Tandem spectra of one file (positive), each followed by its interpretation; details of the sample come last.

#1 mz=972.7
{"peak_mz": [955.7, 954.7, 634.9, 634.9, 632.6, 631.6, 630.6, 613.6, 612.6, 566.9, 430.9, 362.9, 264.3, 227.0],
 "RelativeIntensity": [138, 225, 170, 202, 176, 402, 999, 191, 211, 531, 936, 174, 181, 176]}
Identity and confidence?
Fragment formulas: 632.6 C42H82NO2+, 612.6 C42H78NO+. Best ion formula, uncertain: C54H102NO13+. Retention 752 s.

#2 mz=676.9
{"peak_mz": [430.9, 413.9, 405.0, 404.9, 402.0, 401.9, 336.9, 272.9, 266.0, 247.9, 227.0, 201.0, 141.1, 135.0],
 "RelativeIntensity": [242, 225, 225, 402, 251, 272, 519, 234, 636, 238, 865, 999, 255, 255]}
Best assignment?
Reads as inorganic or metal-containing ion. Estimated probability 0.65. Retention 721 s.

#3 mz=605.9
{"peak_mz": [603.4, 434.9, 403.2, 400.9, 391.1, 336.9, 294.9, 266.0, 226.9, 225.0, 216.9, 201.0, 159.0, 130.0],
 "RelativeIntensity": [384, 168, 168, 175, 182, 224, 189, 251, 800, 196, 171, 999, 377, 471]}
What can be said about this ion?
Reads as inorganic or metal-containing ion. Estimated probability 0.65. Retention 738 s.

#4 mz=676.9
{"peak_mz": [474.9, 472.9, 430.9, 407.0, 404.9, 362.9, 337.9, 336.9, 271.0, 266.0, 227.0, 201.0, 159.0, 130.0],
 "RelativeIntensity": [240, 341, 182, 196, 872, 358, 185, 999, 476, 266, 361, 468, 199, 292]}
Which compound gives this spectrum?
Reads as inorganic or metal-containing ion. Estimated probability 0.65. Retention 760 s.

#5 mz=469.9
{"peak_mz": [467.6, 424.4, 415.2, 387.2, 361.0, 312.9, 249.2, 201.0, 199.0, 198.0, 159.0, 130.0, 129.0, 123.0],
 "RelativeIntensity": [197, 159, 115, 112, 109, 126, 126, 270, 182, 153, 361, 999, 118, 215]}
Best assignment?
Reads as inorganic or metal-containing ion. Estimated probability 0.65. Retention 763 s.

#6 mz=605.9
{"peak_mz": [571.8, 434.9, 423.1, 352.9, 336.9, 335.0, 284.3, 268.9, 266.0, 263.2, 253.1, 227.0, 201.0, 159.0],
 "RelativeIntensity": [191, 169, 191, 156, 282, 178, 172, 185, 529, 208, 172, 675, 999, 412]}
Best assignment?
Reads as inorganic or metal-containing ion. Estimated probability 0.65. Retention 752 s.

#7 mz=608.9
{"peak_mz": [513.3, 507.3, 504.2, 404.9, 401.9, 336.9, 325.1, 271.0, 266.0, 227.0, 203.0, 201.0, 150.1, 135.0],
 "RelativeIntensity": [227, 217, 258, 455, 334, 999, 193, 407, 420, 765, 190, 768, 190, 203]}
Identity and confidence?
Reads as inorganic or metal-containing ion. Estimated probability 0.65. Retention 734 s.

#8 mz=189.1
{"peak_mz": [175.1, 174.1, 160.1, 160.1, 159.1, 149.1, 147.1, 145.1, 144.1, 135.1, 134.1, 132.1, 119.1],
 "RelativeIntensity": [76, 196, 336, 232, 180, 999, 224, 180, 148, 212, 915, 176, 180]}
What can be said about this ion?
Fragment formulas: 147.1 C9H11N2+, 134.1 C9H12N+. Likely formula C12H16N2 ([M+H]+, ion C12H17N2+). Retention 721 s.

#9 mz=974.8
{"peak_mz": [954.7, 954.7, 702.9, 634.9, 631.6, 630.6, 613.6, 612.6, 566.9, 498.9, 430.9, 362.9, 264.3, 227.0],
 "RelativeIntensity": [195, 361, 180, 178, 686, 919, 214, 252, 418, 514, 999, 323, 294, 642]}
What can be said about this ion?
Best ion formula, uncertain: C63H108NO6+. This scan alone may not settle the call. Retention 747 s.

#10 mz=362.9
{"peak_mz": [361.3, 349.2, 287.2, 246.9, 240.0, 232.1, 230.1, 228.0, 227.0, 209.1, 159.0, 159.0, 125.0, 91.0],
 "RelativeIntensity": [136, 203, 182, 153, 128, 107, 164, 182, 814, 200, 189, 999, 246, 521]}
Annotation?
Reads as inorganic or metal-containing ion. Estimated probability 0.80. Retention 702 s.

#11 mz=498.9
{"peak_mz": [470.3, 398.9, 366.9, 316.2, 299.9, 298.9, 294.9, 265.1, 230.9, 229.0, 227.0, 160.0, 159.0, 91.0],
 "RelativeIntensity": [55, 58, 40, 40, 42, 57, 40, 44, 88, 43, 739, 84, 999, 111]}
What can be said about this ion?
Reads as inorganic or metal-containing ion. Estimated probability 0.80. Retention 732 s.

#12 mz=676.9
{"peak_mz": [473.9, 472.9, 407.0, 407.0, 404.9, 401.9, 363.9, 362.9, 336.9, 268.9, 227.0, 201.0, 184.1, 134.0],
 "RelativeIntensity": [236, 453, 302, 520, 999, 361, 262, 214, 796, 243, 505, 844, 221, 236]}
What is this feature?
Reads as inorganic or metal-containing ion. Estimated probability 0.65. Retention 762 s.

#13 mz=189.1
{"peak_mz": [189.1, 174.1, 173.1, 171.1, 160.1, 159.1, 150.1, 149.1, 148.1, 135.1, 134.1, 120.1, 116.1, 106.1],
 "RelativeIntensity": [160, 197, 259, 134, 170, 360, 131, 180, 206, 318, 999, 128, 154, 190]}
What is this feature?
Assigned ions: 160.1 C11H14N+, 134.1 C9H12N+, 120.1 C8H10N+, 106.1 C7H8N+. Likely formula C12H16N2 ([M+H]+, ion C12H17N2+). Retention 755 s.

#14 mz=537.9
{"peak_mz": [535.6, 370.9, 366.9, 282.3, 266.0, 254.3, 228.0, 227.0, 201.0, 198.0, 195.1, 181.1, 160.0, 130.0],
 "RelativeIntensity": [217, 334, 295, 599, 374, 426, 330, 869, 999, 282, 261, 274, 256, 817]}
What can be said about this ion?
Reads as inorganic or metal-containing ion. Estimated probability 0.65. Retention 716 s.

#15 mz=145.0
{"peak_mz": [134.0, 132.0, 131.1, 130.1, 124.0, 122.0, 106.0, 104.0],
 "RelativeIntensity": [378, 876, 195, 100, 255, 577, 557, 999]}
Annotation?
Reads as inorganic or metal-containing ion. Estimated probability 0.80. Retention 706 s.

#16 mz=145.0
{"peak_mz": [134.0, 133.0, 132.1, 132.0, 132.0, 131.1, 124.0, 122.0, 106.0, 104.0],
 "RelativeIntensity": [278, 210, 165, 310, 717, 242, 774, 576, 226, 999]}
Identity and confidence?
Reads as inorganic or metal-containing ion. Estimated probability 0.80. Retention 705 s.

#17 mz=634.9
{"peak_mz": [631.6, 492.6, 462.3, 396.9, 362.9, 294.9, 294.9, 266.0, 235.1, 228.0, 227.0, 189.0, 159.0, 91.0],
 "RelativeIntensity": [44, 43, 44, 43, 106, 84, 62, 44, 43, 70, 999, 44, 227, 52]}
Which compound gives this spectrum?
Reads as inorganic or metal-containing ion. Estimated probability 0.65. Retention 706 s.

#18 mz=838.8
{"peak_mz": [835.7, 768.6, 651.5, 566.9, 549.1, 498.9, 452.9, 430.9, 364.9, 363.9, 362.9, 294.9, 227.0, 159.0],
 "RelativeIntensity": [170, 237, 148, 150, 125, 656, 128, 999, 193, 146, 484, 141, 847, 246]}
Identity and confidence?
Probably not a sample metabolite as such: salt cluster ion, C12H12O24Na13+. This scan alone may not settle the call. Estimated probability 0.66. Retention 707 s.

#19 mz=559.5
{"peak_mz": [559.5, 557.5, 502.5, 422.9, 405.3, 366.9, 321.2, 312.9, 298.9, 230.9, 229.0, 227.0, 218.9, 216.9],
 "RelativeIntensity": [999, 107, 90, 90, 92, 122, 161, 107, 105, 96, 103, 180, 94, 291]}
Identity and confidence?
Reads as inorganic or metal-containing ion. Estimated probability 0.65. Retention 717 s.

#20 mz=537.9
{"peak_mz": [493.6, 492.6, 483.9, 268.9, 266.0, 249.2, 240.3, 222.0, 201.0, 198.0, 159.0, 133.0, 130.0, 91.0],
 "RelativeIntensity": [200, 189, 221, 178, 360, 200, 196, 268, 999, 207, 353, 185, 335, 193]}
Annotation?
Reads as inorganic or metal-containing ion. Estimated probability 0.65. Retention 754 s.

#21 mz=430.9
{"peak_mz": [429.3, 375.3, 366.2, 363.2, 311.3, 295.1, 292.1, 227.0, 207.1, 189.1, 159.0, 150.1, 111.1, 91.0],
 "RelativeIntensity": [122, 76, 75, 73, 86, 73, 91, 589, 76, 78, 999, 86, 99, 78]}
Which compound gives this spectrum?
Reads as inorganic or metal-containing ion. Estimated probability 0.80. Retention 719 s.

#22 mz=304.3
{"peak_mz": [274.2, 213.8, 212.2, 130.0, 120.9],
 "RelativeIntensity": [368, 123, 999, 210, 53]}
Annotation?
Best ion formula, uncertain: C21H38N+. This scan alone may not settle the call. Retention 730 s.

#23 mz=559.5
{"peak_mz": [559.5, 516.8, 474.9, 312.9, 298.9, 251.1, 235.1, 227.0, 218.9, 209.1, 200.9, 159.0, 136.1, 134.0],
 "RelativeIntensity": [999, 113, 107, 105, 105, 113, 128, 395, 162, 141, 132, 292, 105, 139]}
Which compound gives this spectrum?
Reads as inorganic or metal-containing ion. Estimated probability 0.65. Retention 725 s.

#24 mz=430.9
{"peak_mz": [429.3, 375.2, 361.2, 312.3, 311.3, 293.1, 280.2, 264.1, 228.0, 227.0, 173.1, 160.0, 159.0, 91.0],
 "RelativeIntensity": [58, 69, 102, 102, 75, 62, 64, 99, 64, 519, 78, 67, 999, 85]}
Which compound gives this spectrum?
Reads as inorganic or metal-containing ion. Estimated probability 0.80. Retention 749 s.

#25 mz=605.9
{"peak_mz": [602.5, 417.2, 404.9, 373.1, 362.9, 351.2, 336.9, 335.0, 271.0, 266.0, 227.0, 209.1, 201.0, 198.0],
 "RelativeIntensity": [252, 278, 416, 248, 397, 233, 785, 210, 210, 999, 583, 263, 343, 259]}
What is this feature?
Reads as inorganic or metal-containing ion. Estimated probability 0.65. Retention 714 s.

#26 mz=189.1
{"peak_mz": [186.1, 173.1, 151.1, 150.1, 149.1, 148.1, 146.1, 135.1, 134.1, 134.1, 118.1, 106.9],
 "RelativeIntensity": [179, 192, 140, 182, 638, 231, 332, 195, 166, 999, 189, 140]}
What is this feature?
Ion formula C12H17N2+; adduct and structure open. This scan alone may not settle the call. Retention 757 s.

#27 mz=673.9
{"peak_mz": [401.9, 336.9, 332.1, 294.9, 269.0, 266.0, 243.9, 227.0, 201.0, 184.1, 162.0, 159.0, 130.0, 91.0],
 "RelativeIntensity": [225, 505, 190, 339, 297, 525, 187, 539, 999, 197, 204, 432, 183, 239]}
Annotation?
Reads as inorganic or metal-containing ion. Estimated probability 0.65. Retention 735 s.

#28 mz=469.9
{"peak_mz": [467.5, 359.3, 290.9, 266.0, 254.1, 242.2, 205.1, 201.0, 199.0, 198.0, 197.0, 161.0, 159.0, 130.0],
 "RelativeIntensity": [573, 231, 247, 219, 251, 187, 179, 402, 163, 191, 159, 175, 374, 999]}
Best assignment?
Reads as inorganic or metal-containing ion. Estimated probability 0.65. Retention 755 s.

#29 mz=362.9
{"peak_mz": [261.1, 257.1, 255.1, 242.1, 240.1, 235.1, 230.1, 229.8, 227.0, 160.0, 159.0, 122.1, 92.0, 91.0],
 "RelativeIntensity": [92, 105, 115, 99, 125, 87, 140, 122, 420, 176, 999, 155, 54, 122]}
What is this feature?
Reads as inorganic or metal-containing ion. This scan alone may not settle the call. Estimated probability 0.64. Retention 735 s.

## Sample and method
Source: Homo sapiens
Mass spectrometer: maXis
Sample: clinical group: cystic fibrosis; material: sputum; extract: ethyl acetate then methanol; method: maXis qTOF, positive mode
Dataset: 4y longitudinal
MassIVE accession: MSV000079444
